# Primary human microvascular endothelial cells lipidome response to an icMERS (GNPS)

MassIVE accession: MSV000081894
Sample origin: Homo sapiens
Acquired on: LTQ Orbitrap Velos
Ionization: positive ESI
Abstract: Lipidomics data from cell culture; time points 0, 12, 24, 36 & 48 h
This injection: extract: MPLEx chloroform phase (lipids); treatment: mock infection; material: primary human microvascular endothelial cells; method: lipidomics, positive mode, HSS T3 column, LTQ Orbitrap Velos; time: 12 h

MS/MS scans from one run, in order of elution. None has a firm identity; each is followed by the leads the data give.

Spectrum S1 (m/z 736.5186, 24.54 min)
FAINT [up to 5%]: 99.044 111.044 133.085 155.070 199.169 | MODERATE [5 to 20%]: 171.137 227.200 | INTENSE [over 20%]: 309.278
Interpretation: Likely formula C38H70O12 ([M+NH4]+, ion C38H74NO12+).
Peak formulas, by exact mass: 309.278 C20H37O2+; 227.200 C14H27O2+; 171.137 C10H19O2+
Candidates for C38H70O12 [M+NH4]+, with the chance of each: CCCCCCCCC=CCCCCCCCC(=O)OCCOCCOCCOCCOCCOCCOCCOC(=O)CCCCC(=O)O (in silico) (0.20); none of these (0.80)

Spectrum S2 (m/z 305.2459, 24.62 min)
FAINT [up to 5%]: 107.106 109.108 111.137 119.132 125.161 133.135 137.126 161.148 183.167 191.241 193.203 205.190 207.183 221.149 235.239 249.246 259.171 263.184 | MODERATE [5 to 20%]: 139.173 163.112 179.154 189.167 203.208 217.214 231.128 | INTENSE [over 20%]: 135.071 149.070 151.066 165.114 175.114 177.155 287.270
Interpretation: Ion formula probably C20H33O2+. A better scan would help confirm this. Much of the strong signal is not assigned to this ion.

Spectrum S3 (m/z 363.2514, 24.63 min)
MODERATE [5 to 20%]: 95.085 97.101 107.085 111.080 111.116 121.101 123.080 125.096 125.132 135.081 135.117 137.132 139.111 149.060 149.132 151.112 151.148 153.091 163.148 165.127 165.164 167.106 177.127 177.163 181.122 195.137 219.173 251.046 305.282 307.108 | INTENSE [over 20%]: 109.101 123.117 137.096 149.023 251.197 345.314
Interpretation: Likely formula C22H34O4 ([M+H]+, ion C22H35O4+).
Peak formulas, by exact mass: 219.173 C15H23O+; 195.137 C12H19O2+; 181.122 C11H17O2+; 177.163 C13H21+; 177.127 C12H17O+; 167.106 C10H15O2+; 165.164 C12H21+; 165.127 C11H17O+; 163.148 C12H19+; 153.091 C9H13O2+; 151.148 C11H19+; 151.112 C10H15O+; 149.132 C11H17+; 149.060 C9H9O2+; 149.023 C8H5O3+; 139.111 C9H15O+; 137.132 C10H17+; 137.096 C9H13O+; 135.117 C10H15+; 135.081 C9H11O+; 125.132 C9H17+; 125.096 C8H13O+; 123.117 C9H15+; 123.080 C8H11O+; 121.101 C9H13+; 111.116 C8H15+; 111.080 C7H11O+; 109.101 C8H13+; 107.085 C8H11+; 97.101 C7H13+; 95.085 C7H11+

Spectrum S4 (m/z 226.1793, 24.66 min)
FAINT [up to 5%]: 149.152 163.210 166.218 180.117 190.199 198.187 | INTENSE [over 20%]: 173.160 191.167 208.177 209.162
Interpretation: Ion formula C13H24NO2+; adduct and structure open. A better scan would help confirm this. Much of the strong signal is not assigned to this ion.

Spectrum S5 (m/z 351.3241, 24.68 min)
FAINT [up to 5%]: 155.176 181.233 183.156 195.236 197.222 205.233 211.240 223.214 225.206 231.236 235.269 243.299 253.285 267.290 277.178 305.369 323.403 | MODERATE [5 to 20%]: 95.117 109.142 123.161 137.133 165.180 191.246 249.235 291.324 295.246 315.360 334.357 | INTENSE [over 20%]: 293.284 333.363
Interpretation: Ion formula C23H43O2+; adduct and structure open. A better scan would help confirm this. Much of the strong signal is not assigned to this ion.

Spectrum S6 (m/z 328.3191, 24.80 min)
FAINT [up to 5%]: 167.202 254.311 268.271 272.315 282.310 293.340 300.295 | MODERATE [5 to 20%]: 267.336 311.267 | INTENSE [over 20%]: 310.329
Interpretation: Ion formula C20H42NO2+; adduct and structure open. Much of the strong signal is not assigned to this ion.

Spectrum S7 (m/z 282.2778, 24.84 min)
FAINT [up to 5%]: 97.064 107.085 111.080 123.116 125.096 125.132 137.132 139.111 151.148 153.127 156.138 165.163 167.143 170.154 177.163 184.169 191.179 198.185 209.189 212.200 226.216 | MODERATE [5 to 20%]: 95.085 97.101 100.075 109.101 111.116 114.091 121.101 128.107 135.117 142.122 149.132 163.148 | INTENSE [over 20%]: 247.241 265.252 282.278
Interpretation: A weak lead: FA 18:1 amide, C18H35NO, [M+H]+.
Peak formulas, by exact mass: 282.278 C18H36NO+ (precursor); 265.252 C18H33O+ loss of NH3; 247.241 C18H31+ loss of H2O + NH3; 226.216 C14H28NO+ loss of C4H8; 212.200 C13H26NO+ loss of C5H10; 209.189 C14H25O+ loss of C4H11N; 198.185 C12H24NO+ loss of C6H12; 184.169 C11H22NO+ loss of C7H14; 170.154 C10H20NO+; 167.143 C11H19O+; 165.163 C12H21+; 156.138 C9H18NO+; 153.127 C10H17O+; 151.148 C11H19+; 149.132 C11H17+; 142.122 C8H16NO+; 139.111 C9H15O+; 137.132 C10H17+; 135.117 C10H15+; 128.107 C7H14NO+; 125.132 C9H17+; 125.096 C8H13O+; 123.116 C9H15+; 121.101 C9H13+; 114.091 C6H12NO+; 111.116 C8H15+; 111.080 C7H11O+; 109.101 C8H13+; 107.085 C8H11+; 100.075 C5H10NO+; 97.101 C7H13+; 97.064 C6H9O+; 95.085 C7H11+

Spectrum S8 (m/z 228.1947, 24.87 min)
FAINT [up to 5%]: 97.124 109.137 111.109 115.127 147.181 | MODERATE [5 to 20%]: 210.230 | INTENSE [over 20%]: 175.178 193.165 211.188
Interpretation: Ion formula probably C13H26NO2+. A better scan would help confirm this. Much of the strong signal is not assigned to this ion.

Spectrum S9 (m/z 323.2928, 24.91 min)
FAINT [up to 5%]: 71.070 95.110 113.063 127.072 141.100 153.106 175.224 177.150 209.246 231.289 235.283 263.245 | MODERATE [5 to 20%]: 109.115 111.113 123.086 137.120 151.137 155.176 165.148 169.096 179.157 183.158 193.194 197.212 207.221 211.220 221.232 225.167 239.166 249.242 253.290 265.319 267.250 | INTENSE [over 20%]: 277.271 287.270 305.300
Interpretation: Ion formula C21H39O2+; adduct and structure open. A better scan would help confirm this. Much of the strong signal is not assigned to this ion.

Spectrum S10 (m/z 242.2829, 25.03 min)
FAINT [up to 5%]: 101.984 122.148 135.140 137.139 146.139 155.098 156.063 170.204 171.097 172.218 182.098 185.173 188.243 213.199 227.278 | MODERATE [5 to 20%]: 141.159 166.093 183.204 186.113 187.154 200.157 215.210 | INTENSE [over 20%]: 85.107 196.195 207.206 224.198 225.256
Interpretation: Ion formula C16H36N+; adduct and structure open. Much of the strong signal is not assigned to this ion.

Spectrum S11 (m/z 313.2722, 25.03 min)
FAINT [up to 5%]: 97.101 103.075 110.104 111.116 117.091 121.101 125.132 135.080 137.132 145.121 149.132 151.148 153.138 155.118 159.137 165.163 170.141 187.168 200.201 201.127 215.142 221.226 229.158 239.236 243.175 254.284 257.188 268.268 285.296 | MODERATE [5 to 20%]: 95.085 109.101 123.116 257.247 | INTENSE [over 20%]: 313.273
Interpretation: Likely the lipid MG 16:0 (C19H38O4, [M+H-H2O]+).
Peak formulas, by exact mass: 313.273 C19H37O3+ (precursor); 257.247 C16H33O2+ loss of C3H4O; 239.236 C16H31O+ loss of C3H6O2; 221.226 C16H29+ loss of C3H8O3; 165.163 C12H21+; 151.148 C11H19+; 149.132 C11H17+; 137.132 C10H17+; 135.080 C9H11O+; 125.132 C9H17+; 123.116 C9H15+; 117.091 C6H13O2+; 111.116 C8H15+; 109.101 C8H13+; 103.075 C5H11O2+; 97.101 C7H13+; 95.085 C7H11+

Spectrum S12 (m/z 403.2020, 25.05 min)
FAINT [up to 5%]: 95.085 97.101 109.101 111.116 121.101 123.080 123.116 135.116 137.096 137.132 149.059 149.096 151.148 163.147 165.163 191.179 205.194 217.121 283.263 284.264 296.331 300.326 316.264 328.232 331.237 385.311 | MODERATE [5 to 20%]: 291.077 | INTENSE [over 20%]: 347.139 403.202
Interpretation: Ion formula probably C23H32O4P+.
Peak formulas, by exact mass: 403.202 C23H32O4P+ (precursor); 347.139 C19H24O4P+ loss of C4H8; 291.077 C15H16O4P+; 123.116 C9H15+; 109.101 C8H13+
Candidates for C23H31O4P [M+H]+, with the chance of each: Cc1cc2c(c(C(C)(C)C)c1)OP(=O)(O)Oc1c(cc(C)cc1C(C)(C)C)C2 (0.46); none of these (0.54)

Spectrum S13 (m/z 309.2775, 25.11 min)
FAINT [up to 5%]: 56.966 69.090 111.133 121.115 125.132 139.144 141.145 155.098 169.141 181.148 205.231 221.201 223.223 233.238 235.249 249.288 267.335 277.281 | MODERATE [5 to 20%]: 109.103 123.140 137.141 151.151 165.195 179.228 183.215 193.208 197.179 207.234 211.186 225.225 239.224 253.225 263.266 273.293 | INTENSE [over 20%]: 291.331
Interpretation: Ion formula probably C20H37O2+. Much of the strong signal is not assigned to this ion.

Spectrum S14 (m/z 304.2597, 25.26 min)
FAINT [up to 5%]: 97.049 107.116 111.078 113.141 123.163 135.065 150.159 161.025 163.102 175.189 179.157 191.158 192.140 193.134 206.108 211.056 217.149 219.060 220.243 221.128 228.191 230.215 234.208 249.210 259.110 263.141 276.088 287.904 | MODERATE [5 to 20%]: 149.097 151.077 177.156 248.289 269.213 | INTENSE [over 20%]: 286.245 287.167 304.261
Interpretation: Ion formula C18H35NNaO+; adduct and structure open. This ion alone may not settle the call.

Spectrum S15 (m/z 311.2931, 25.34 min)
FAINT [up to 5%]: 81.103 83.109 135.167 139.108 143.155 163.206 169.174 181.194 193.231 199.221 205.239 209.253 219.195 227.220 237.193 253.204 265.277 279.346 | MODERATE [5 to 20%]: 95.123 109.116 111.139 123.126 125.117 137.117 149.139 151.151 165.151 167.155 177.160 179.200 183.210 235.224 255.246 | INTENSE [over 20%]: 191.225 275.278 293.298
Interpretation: Ion formula probably C20H39O2+. Much of the strong signal is not assigned to this ion.

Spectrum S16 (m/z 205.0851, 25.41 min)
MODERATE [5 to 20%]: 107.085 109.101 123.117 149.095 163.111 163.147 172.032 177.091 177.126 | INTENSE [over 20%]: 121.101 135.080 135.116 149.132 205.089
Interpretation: Ion formula probably C12H13O3+.
Peak formulas, by exact mass: 177.091 C11H13O2+ loss of CO; 149.095 C10H13O+ loss of C2O2; 135.080 C9H11O+ loss of C3H2O2; 121.101 C9H13+ loss of C3O3; 107.085 C8H11+ loss of C4H2O3
